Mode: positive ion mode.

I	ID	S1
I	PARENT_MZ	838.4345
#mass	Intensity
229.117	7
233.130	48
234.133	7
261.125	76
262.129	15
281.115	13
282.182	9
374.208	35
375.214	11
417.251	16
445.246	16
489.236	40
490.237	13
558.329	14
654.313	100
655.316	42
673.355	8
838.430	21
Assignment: Not annotated. Observed at 4.5 min.

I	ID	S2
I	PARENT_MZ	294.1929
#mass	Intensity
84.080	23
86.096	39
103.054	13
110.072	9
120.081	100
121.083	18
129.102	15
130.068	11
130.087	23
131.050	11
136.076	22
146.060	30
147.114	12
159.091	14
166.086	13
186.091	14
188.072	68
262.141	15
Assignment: By mass alone: 159.091 C10H11N2+, 130.087 C6H12NO2+, 129.102 C6H13N2O+, 120.081 C8H10N+, 103.054 C8H7+, 86.096 C5H12N+, 84.080 C5H10N+. Often a marker: 120.081 (phenylalanine immonium), 86.096 (leucine or isoleucine immonium), 84.080 (lysine or pipecolate immonium); isomers are possible. Observed at 3.5 min.

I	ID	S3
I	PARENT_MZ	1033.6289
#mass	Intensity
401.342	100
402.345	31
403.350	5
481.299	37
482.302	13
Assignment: Best ion formula, uncertain: C54H97O14S2+. Class: Steroids and steroid derivatives. Confidence 0.74. Observed at 6.3 min.

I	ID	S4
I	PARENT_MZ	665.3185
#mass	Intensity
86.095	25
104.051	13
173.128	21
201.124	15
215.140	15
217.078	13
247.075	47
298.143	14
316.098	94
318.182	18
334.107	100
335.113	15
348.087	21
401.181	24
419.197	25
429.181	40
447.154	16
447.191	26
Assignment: Assigned ions: 447.154 C17H27N4O8S+, 173.128 C8H17N2O2+. Best ion formula, uncertain: C27H49N6O11S+. Confidence 0.59. Observed at 4.0 min.
Ranked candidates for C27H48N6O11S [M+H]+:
- CSCCC(NC(=O)C(N)CC(=O)O)C(=O)NC(CO)C(=O)NC(CC(C)C)C(=O)NC(C(=O)NC(C(=O)O)C(C)C)C(C)O (in silico): 0.12
- not listed: 0.88

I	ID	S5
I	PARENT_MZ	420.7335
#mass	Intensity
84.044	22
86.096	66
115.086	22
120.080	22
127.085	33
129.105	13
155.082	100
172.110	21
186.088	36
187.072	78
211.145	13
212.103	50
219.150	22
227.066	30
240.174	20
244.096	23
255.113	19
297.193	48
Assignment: By mass alone: 120.080 C8H10N+, 115.086 C5H11N2O+, 86.096 C5H12N+, 84.044 C4H6NO+. Often a marker: 120.080 (phenylalanine immonium), 86.096 (leucine or isoleucine immonium), 84.044 (glutamate or glutamine fragment); isomers are possible. Observed at 3.8 min.

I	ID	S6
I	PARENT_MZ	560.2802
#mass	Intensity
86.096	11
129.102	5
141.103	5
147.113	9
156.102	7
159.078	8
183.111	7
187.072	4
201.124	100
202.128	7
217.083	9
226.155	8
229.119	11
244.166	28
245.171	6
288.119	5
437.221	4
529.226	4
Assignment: By mass alone: 156.102 C8H14NO2+, 86.096 C5H12N+. Observed at 3.5 min.

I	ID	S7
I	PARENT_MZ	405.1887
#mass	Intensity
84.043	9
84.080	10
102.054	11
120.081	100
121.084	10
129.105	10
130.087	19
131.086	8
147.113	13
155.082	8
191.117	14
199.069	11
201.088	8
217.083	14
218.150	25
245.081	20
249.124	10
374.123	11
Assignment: By mass alone: 131.086 C10H11+, 130.087 C6H12NO2+, 120.081 C8H10N+, 84.080 C5H10N+. Often a marker: 120.081 (phenylalanine immonium); isomers are possible. Observed at 3.3 min.

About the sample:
Species: Kyphosus sandwicensis
Mass spectrometer: maXis
Preparation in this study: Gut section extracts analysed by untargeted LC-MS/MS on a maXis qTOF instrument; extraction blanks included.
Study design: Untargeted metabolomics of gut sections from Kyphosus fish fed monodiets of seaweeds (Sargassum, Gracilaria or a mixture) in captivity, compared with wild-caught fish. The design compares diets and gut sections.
Setting: farmed
Material: gut (foregut or midgut)
Treatment: mixed Sargassum and Gracilaria diet
Project: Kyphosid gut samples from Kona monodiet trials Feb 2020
Keywords: fish, seaweed, digestion, metabolomics
